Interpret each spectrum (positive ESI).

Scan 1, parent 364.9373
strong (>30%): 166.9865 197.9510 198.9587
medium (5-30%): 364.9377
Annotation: Reads as inorganic or metal-containing ion. tR 7.9 min.

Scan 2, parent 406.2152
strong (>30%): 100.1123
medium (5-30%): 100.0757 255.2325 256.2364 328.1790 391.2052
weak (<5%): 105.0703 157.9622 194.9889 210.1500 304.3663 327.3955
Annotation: Fragments with one fitting formula: 100.1123 C6H14N+, 100.0757 C5H10NO+. Tentative formulas, best first: C22H33NO4P+ (score 0.16, explains 61%). tR 8.3 min.

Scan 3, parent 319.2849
strong (>30%): 133.0863 151.0970 [C6H15O4+]
medium (5-30%): 107.0705 [C4H11O3+]
weak (<5%): 99.1170 111.1173 266.1091
Annotation: Likely formula C18H38O4 ([M+H]+, ion C18H39O4+). tR 8.0 min.
Ranked candidates for C18H38O4 [M+H]+: Triethylene Glycol Monododecyl Ether, CCCCCCCCCCCCOCCOCCOCCO (30%); none of these (70%)

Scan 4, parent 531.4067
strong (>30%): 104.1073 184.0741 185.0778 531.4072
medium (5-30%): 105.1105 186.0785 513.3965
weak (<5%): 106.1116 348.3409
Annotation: Mass differences fit H2O to 513.3965. Fragments with one fitting formula: 104.1073 C5H14NO+. Often a marker: 104.1073 (choline); isomers are possible. tR 7.8 min.

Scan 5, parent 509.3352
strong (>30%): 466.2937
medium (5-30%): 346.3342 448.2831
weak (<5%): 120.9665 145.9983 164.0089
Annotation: Tentative formulas, best first: C24H50N2O7P+ (score 0.11, explains 83%). tR 8.2 min.

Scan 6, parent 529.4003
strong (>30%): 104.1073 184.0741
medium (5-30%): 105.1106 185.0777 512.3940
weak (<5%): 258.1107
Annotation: Fragments with one fitting formula: 104.1073 C5H14NO+. Often a marker: 104.1073 (choline); isomers are possible. Tentative formulas, best first: C32H53N2O4+ (score 0.13, explains 55%). tR 7.9 min.

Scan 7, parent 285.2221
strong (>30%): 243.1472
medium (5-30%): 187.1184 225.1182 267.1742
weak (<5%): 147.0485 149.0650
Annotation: The ion is C20H29O+. This scan alone may not settle the call. Much of the strong signal is not assigned to this ion. tR 8.0 min.

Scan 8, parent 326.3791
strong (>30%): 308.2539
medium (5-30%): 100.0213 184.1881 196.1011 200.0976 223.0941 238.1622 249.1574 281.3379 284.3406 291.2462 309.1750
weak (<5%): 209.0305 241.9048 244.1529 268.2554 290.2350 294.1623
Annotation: Tentative composition C22H48N+. This scan alone may not settle the call. Much of the strong signal is not assigned to this ion. tR 7.8 min.

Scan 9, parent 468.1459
strong (>30%): 105.0702 [C8H9+] 468.1467 [C29H26NOS2+ (precursor)]
medium (5-30%): 364.0838 [C21H18NOS2+]
weak (<5%): 100.1122 286.0373 312.0541 390.0995 [C23H20NOS2+ loss of C6H6]
Annotation: Tentative composition C29H26NOS2+. tR 8.0 min.

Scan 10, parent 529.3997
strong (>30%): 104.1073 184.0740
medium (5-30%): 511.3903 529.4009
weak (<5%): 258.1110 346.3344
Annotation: Tentative formulas, best first: C32H53N2O4+ (score 0.57, explains 85%); C25H58N2O7P+ (score 0.41, explains 100%). Assuming C32H53N2O4+: main product ions: 511.3903 C32H51N2O3+, 104.1073 C5H14NO+. tR 8.2 min.

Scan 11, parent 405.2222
strong (>30%): 327.1758 [C24H23O+ loss of C6H6]
medium (5-30%): 105.0703 [C8H9+] 249.1286 [C18H17O+] 405.2231 [C30H29O+ (precursor)]
Annotation: Tentative composition C30H29O+. tR 7.9 min.

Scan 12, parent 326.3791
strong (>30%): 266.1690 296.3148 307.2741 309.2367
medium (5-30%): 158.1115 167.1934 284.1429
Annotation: Tentative composition C22H48N+. Much of the strong signal is not assigned to this ion. tR 8.0 min.

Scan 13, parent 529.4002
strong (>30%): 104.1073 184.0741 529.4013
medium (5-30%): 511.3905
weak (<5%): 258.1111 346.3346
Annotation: Mass differences fit H2O to 511.3905. Tentative formulas, best first: C32H53N2O4+ (score 0.84, explains 92%). The first would be C32H52N2O4 as [M+H]+. Assuming C32H53N2O4+: fragments: 511.3905 C32H51N2O3+, 104.1073 C5H14NO+. tR 8.0 min.

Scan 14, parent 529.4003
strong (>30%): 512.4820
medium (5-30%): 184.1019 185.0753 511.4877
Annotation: Tentative composition C32H53N2O4+. This scan alone may not settle the call. Much of the strong signal is not assigned to this ion. tR 7.9 min.

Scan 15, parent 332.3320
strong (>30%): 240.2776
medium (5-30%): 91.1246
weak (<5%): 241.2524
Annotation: Tentative composition C23H42N+. Much of the strong signal is not assigned to this ion. tR 7.9 min.

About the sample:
Organism or sample type: Homo sapiens
MS platform: LTQ Orbitrap Velos
Study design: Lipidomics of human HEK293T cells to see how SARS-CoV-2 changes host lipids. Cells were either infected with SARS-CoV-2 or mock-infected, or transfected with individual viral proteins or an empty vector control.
Material: cells
Treatment: SARS-CoV-2 infection (USA-WA1/2020)
Strain: HEK293T-ACE2
Title: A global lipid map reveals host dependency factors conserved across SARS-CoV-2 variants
